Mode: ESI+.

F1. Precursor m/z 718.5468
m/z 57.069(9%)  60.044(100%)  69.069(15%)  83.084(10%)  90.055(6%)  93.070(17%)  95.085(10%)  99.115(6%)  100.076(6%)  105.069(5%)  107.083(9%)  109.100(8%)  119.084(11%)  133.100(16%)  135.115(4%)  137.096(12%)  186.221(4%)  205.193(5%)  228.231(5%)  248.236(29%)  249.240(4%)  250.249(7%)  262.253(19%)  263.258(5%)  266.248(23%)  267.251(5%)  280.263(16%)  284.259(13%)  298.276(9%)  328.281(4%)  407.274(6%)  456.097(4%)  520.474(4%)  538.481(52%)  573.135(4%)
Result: Tentatively the lipid HexCer 33:1;O4 (C39H75NO10, [M+H]+). This scan alone may not settle the call. tR 5.4 min.

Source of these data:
Organism or sample type: Thapsia garganica
Preparation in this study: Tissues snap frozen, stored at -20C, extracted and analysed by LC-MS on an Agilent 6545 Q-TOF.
Study: Thapsia Chemical Defense
